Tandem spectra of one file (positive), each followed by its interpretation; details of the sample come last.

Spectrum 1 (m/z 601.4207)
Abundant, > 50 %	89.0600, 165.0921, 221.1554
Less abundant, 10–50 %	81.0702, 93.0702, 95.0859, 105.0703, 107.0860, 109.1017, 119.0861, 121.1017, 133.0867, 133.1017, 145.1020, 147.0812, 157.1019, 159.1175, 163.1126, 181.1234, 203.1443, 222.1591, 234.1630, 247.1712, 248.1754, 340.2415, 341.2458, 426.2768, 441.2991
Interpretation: By mass alone: 105.0703 C8H9+, 95.0859 C7H11+, 93.0702 C7H9+, 89.0600 C4H9O2+, 81.0702 C6H9+. Often a marker: 89.0600 (polyethylene glycol unit); isomers are possible. Formula: undetermined. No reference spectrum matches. Retention time: 15.4 min.

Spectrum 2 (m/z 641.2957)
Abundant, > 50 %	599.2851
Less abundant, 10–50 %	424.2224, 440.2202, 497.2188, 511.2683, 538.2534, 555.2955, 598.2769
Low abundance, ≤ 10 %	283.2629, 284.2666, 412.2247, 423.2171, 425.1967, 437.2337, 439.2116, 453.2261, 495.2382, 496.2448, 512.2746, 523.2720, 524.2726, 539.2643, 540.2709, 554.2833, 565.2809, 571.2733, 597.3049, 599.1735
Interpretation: Losses from the precursor: C2H2O to 599.2851, C3H2O3 to 555.2955. Formula: undetermined. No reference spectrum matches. Retention time: 15.5 min.

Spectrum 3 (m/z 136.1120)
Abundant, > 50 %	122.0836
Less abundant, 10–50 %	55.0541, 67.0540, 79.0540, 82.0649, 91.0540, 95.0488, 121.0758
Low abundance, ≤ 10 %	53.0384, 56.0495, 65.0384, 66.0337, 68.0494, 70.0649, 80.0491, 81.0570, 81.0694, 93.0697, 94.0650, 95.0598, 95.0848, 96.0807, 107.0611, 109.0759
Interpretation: Ion formula probably C9H14N+. Some main peaks are unassigned, so the spectrum may be mixed. Retention time: 15.5 min.

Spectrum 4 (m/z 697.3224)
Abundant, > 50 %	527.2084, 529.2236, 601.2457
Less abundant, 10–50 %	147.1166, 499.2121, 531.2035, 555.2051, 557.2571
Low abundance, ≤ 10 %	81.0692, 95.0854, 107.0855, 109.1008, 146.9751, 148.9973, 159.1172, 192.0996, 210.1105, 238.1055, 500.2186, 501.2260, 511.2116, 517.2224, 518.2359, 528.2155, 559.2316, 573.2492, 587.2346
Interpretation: By mass alone: 147.1166 C11H15+, 109.1008 C8H13+, 95.0854 C7H11+, 81.0692 C6H9+. Formula: undetermined. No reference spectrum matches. Retention time: 15.6 min.

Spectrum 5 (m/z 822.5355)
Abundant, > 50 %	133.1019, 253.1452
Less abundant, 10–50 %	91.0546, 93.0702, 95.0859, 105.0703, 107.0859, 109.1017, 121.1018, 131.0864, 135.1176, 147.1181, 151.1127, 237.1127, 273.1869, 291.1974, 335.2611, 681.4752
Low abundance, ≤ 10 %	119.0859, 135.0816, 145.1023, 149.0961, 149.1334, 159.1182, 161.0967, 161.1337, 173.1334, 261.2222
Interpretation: By mass alone: 149.0961 C10H13O+, 119.0859 C9H11+, 107.0859 C8H11+, 105.0703 C8H9+, 95.0859 C7H11+, 93.0702 C7H9+, 91.0546 C7H7+. Often a marker: 91.0546 (benzyl or tropylium); isomers are possible. Formula: undetermined. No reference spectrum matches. Retention time: 15.8 min.

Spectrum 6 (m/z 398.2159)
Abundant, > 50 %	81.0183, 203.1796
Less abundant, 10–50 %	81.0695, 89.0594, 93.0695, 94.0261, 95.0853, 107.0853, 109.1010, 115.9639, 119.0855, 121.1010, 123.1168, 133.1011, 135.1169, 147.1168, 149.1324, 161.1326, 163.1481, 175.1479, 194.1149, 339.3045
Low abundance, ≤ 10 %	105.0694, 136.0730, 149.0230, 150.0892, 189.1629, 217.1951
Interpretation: By mass alone: 163.1481 C12H19+, 161.1326 C12H17+, 149.1324 C11H17+, 147.1168 C11H15+, 135.1169 C10H15+, 133.1011 C10H13+, 123.1168 C9H15+, 121.1010 C9H13+, 119.0855 C9H11+, 109.1010 C8H13+, 107.0853 C8H11+, 105.0694 C8H9+, 95.0853 C7H11+, 93.0695 C7H9+, 89.0594 C4H9O2+, 81.0695 C6H9+. Candidate ion formulas, none certain: C20H32NO7+ 0.31. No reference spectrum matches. Retention time: 15.8 min.

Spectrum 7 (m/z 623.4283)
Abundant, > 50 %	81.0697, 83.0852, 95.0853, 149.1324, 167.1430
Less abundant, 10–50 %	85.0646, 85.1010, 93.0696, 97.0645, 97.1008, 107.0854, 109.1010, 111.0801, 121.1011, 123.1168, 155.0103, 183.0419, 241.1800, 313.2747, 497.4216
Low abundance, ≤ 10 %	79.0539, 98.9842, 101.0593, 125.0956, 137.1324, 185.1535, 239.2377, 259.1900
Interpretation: Ion formula probably C32H64O9P+. Confidence 0.58. Retention time: 15.8 min.
Annotated peaks: 79.0539 = C6H7+; 81.0697 = C6H9+; 83.0852 = C6H11+; 85.0646 = C5H9O+; 85.1010 = C6H13+; 93.0696 = C7H9+; 95.0853 = C7H11+; 97.0645 = C6H9O+; 97.1008 = C7H13+; 98.9842 = H4O4P+; 101.0593 = C5H9O2+; 107.0854 = C8H11+; 109.1010 = C8H13+; 111.0801 = C7H11O+; 121.1011 = C9H13+; 123.1168 = C9H15+; 125.0956 = C8H13O+; 137.1324 = C10H17+; 149.1324 = C11H17+; 155.0103 = C3H8O5P+; 167.1430 = C11H19O+; 183.0419 = C5H12O5P+; 185.1535 = C11H21O2+; 241.1800 = C14H25O3+; 259.1900 = C14H27O4+

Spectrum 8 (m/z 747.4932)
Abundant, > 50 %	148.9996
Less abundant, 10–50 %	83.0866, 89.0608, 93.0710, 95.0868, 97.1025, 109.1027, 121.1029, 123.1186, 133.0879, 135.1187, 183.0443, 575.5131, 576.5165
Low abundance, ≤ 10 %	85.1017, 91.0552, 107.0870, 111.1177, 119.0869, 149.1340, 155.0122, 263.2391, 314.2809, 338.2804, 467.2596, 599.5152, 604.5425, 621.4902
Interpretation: The ion is C41H73NaO8P+. Another ion of the same compound would help confirm this. Retention time: 15.8 min.

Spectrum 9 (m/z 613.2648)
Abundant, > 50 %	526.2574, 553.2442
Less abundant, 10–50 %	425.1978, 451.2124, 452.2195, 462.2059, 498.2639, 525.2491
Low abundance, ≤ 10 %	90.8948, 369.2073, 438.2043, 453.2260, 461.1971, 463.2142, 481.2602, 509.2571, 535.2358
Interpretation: Losses from the precursor: C2H4O2 to 553.2442, C6H10O5 to 451.2124. Candidate ion formulas, none certain: C28H46NaO11S+ 0.45. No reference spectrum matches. Retention time: 15.9 min.

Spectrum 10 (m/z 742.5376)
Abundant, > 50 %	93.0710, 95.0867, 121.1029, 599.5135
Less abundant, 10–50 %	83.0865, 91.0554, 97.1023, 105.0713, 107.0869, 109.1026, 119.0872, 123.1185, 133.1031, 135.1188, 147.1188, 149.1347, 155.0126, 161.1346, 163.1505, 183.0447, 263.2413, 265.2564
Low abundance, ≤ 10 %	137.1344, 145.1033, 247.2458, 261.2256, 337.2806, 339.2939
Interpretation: The ion is C41H77NO8P+. Retention time: 15.9 min.

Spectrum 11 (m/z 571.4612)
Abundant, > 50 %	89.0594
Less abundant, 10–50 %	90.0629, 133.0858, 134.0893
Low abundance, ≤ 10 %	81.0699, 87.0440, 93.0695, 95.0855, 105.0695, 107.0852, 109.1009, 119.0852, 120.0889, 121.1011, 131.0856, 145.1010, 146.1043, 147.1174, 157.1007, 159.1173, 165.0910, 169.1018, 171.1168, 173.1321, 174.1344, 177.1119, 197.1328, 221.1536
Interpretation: By mass alone: 145.1010 C11H13+, 133.0858 C6H13O3+, 119.0852 C9H11+, 107.0852 C8H11+, 105.0695 C8H9+, 95.0855 C7H11+, 89.0594 C4H9O2+, 87.0440 C4H7O2+. Often a marker: 133.0858 (polyethylene glycol unit), 89.0594 (polyethylene glycol unit); isomers are possible. Formula: undetermined. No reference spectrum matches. Retention time: 16.0 min.

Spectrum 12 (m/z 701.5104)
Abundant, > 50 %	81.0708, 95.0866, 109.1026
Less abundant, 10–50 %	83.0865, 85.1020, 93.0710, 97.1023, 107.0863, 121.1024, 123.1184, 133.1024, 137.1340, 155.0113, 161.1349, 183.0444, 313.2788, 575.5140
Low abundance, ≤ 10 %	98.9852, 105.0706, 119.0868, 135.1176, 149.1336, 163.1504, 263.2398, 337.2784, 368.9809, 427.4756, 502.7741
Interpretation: Ion formula probably C39H74O8P+. Retention time: 16.1 min.

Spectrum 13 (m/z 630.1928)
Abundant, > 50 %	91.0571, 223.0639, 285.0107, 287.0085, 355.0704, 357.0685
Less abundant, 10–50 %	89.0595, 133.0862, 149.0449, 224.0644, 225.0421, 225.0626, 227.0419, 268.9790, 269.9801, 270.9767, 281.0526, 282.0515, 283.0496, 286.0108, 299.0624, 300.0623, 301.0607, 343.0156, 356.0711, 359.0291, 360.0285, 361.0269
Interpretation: By mass alone: 133.0862 C6H13O3+, 89.0595 C4H9O2+. Often a marker: 89.0595 (polyethylene glycol unit); isomers are possible. Formula: undetermined. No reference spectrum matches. Retention time: 16.1 min.

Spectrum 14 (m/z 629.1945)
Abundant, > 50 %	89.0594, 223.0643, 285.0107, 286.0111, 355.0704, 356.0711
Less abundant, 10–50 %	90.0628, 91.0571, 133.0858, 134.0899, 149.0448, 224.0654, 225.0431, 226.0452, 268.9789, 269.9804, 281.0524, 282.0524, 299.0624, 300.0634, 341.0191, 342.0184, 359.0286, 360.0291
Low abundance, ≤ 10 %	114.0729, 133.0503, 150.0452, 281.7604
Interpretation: By mass alone: 133.0858 C6H13O3+, 133.0503 C6H5N4+, 89.0594 C4H9O2+. Often a marker: 133.0858 (polyethylene glycol unit), 89.0594 (polyethylene glycol unit); isomers are possible. Formula: undetermined. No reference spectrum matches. Retention time: 16.1 min.

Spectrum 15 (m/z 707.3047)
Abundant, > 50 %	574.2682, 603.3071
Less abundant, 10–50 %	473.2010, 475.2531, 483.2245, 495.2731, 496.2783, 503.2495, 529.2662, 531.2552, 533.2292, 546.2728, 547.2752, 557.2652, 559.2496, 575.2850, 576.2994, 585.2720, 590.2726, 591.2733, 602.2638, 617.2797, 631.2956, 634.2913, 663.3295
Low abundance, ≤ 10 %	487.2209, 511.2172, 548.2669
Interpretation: Formula: undetermined. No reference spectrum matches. Retention time: 16.2 min.

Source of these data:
Sample origin: Piper
Instrument: Orbitrap ID-X
Preparation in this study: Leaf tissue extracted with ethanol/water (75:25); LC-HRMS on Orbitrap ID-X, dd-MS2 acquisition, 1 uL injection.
Extract: ethanol/water 75:25
Method: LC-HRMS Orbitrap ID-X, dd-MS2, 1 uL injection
Material: leaf
Data set: Piper Plants LC-HRMS Screening
